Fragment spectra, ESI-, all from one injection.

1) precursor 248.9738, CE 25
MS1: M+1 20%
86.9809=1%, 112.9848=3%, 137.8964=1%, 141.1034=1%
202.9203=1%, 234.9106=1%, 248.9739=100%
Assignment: Reads as inorganic or metal-containing ion. Elutes at 834 s.

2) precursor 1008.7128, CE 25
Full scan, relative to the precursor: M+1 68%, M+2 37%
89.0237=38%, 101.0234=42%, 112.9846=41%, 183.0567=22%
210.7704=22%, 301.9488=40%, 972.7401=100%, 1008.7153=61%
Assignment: Likely the lipid Hex2Cer 42:1;O2 (C54H103NO13, [M+Cl]-). This scan alone may not settle the call. Elutes at 828 s.
Peak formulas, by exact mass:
- 89.0237: C3H5O3-
- 972.7401: C54H102NO13- (HCl lost)
- 1008.7153: C54H103ClNO13- (precursor)

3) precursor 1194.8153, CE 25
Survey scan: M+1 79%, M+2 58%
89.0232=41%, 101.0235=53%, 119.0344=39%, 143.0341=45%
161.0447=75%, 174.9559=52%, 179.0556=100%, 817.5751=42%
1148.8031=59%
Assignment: Tentative composition C62H116NO20-. This scan alone may not settle the call. Elutes at 835 s.

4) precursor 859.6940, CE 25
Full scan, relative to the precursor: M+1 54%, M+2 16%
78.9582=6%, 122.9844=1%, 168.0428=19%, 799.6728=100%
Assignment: C48H96N2O8P-; most likely C47H95N2O6P as [M+HCOO]-. No structure assigned. Elutes at 835 s.
Peak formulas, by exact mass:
- 168.0428: C4H11NO4P-
- 799.6728: C46H92N2O6P- (C2H4O2 lost)

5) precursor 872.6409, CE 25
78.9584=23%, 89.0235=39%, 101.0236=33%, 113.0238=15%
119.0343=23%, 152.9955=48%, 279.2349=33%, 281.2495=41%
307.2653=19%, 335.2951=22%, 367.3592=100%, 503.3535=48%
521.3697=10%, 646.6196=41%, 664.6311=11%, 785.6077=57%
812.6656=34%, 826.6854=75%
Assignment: C48H91NO10P-; most likely C48H92NO10P as [M-H]-. No structure assigned. Likely class: Glycerophospholipids. The spectrum may be mixed. Elutes at 833 s.
Peak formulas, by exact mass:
- 78.9584: O3P-
- 113.0238: C5H5O3-
- 152.9955: C3H6O5P-
- 281.2495: C18H33O2-
- 307.2653: C20H35O2-
- 367.3592: C24H47O2-
- 503.3535: C27H52O6P-
- 785.6077: C45H86O8P- (C3H5NO2 lost)

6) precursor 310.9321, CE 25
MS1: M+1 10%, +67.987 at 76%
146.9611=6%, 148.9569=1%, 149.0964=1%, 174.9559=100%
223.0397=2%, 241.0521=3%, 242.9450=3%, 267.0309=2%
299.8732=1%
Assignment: Reads as inorganic or metal-containing ion. Elutes at 841 s.

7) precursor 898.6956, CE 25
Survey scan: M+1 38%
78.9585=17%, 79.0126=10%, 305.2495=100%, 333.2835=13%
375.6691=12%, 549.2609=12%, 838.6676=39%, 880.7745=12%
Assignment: C51H97NO9P-; most likely C50H96NO7P as [M+HCOO]-. No structure assigned. Likely class: Glycerophospholipids. This scan alone may not settle the call. Elutes at 834 s.
Peak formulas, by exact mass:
- 78.9585: O3P-
- 305.2495: C20H33O2-

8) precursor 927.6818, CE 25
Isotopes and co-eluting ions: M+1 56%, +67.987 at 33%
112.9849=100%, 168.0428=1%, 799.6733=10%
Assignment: Ion formula C49H97N2NaO10P-; adduct and structure open. Another ion of the same compound would help confirm this. Elutes at 839 s.

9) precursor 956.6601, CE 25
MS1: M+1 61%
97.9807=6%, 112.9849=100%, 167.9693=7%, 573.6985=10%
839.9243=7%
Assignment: Tentative composition C50H96NNaO12P-. Another ion of the same compound would help confirm this. Elutes at 837 s.

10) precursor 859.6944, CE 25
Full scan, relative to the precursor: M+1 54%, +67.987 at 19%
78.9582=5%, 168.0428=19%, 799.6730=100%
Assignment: C48H96N2O8P-; most likely C47H95N2O6P as [M+HCOO]-. No structure assigned. Elutes at 841 s.
Peak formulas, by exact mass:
- 168.0428: C4H11NO4P-
- 799.6730: C46H92N2O6P- (C2H4O2 lost)

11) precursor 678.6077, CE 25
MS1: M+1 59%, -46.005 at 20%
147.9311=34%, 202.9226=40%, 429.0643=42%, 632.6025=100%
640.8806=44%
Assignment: Reads as inorganic or metal-containing ion. Elutes at 838 s.

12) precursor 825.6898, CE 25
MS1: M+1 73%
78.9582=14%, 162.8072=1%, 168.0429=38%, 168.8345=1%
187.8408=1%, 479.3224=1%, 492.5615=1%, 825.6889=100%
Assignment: C48H94N2O6P-; most likely C48H95N2O6P as [M-H]-. No structure assigned. This scan alone may not settle the call. Elutes at 829 s.
Peak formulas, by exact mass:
- 168.0429: C4H11NO4P-
- 825.6889: C48H94N2O6P- (precursor)

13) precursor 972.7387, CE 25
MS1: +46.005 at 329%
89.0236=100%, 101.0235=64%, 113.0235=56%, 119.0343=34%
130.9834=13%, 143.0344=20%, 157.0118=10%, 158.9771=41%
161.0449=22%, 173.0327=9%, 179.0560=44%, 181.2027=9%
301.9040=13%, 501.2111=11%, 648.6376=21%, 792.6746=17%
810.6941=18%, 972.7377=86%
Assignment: Tentative composition C54H102NO13-. Elutes at 836 s.

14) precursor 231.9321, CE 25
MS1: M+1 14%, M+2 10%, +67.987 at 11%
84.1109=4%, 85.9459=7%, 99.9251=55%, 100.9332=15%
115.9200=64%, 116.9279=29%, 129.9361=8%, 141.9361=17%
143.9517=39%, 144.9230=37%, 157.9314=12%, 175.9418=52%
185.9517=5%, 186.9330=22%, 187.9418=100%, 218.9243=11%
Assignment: Reads as inorganic or metal-containing ion. Elutes at 840 s.

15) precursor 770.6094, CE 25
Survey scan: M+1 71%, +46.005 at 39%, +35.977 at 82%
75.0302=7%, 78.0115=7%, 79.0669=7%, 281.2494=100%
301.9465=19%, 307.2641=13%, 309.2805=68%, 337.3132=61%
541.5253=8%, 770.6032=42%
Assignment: C44H85NO7P-; most likely C44H86NO7P as [M-H]-. No structure assigned. Likely class: Glycerophospholipids. Elutes at 838 s.
Peak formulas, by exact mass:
- 281.2494: C18H33O2-
- 307.2641: C20H35O2-
- 309.2805: C20H37O2-
- 770.6032: C44H85NO7P- (precursor)

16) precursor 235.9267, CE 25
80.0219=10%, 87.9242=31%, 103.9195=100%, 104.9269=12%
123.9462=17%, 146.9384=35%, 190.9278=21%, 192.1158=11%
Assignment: Reads as inorganic or metal-containing ion. Elutes at 830 s.

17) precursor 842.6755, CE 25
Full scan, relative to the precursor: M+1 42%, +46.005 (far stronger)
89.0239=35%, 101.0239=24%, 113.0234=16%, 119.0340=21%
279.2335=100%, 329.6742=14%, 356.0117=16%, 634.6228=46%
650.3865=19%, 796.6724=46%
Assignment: Ion formula C48H92NO10-; adduct and structure open. Elutes at 829 s.

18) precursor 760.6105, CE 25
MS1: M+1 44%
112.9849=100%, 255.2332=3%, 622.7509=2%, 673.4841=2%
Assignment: Ion formula C44H83NNaO7-; adduct and structure open. Another ion of the same compound would help confirm this. Elutes at 840 s.

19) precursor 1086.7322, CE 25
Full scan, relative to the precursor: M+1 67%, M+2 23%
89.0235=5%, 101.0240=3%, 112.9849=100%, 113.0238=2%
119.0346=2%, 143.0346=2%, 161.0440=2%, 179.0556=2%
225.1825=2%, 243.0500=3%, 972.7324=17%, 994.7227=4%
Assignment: Ion formula C56H105NNaO17-; adduct and structure open. Another ion of the same compound would help confirm this. Elutes at 828 s.

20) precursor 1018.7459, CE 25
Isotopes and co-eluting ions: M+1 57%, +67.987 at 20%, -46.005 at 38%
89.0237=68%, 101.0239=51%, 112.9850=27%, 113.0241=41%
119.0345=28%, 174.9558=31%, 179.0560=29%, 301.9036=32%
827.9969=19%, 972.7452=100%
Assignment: Ion formula C55H104NO15-; adduct and structure open. This scan alone may not settle the call. Elutes at 841 s.

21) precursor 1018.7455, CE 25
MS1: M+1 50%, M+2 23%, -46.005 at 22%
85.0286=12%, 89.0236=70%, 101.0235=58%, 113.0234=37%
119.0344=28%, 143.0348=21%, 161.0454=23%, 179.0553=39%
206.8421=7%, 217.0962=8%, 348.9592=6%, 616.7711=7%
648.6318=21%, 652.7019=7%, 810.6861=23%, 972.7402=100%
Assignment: Ion formula C55H104NO15-; adduct and structure open. Elutes at 834 s.

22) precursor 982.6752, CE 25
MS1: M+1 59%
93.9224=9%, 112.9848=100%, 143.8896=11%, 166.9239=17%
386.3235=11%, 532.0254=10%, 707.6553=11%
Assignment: Tentative composition C52H98NNaO12P-. Another ion of the same compound would help confirm this. Elutes at 836 s.

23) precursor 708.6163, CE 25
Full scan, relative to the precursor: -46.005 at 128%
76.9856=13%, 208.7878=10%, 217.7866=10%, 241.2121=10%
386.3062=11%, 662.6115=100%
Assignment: Tentative composition C43H82NO6-. Elutes at 829 s.
Peak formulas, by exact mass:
- 662.6115: C42H80NO4- (CH2O2 lost)

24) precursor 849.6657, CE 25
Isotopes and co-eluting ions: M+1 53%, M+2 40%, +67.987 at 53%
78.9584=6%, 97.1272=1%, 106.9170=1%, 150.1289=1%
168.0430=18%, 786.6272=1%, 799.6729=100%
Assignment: Tentative composition C47H95ClN2O6P-. Elutes at 840 s.

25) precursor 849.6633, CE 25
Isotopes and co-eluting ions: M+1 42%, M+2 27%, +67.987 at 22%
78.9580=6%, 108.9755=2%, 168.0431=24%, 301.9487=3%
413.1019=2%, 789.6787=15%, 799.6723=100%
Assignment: Tentative composition C47H95ClN2O6P-. Elutes at 826 s.

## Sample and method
Organism: Homo sapiens
Mass spectrometer: ABI Sciex 6600 TripleTOF
Sample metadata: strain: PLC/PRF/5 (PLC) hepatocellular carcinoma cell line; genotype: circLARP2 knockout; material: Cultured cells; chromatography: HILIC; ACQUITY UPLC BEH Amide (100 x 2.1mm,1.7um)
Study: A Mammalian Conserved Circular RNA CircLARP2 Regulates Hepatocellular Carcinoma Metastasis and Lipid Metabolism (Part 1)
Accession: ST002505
